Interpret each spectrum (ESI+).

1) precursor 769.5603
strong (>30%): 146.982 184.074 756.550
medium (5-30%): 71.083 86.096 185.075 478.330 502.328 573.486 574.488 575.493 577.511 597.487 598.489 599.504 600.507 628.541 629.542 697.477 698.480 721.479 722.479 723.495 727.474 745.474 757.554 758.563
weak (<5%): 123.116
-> Neutral losses: C2H8NO4P to 628.541. Elutes at 17.4 min.

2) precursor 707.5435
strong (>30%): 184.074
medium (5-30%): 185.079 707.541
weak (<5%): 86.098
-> Formula candidates: C37H75N2O10+ 0.12. Elutes at 17.7 min.

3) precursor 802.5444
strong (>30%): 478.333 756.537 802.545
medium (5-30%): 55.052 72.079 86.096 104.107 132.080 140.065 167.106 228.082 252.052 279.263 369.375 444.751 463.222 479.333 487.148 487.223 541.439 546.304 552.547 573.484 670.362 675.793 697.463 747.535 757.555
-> Neutral losses: CH2O2 to 756.537. Elutes at 18.0 min.

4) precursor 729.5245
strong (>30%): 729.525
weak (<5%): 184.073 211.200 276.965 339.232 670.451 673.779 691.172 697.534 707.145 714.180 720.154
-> Ion formula probably C38H76NNaO8P+. What was isolated is the M+1 isotope of that ion. Elutes at 18.0 min.

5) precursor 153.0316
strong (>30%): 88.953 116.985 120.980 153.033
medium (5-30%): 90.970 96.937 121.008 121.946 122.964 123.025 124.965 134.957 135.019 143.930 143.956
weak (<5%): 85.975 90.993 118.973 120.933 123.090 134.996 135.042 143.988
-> Reads as inorganic or metal-containing ion. Confidence 0.80. Elutes at 18.9 min.

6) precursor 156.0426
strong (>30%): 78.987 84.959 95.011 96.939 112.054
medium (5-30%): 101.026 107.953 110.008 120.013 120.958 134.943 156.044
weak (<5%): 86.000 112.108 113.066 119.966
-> Ion formula probably C5H11KNO2+. This ion alone may not settle the call. Some main peaks are unassigned, so the spectrum may be mixed. Elutes at 19.2 min.

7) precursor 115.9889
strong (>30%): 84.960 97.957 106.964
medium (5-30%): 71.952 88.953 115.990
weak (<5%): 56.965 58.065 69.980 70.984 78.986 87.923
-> Reads as inorganic or metal-containing ion. Confidence 0.80. Elutes at 20.5 min.

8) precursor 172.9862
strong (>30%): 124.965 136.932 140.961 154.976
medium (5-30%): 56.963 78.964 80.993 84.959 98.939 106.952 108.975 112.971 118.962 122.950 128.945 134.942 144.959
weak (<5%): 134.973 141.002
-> Reads as inorganic or metal-containing ion. Confidence 0.80. Elutes at 21.8 min.

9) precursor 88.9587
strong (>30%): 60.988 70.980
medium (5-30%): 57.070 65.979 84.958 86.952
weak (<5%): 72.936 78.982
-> Reads as inorganic or metal-containing ion. Confidence 0.80. Elutes at 22.0 min.

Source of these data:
MS platform: 6545 Q-TOF LC/MS
Run type: blank
Data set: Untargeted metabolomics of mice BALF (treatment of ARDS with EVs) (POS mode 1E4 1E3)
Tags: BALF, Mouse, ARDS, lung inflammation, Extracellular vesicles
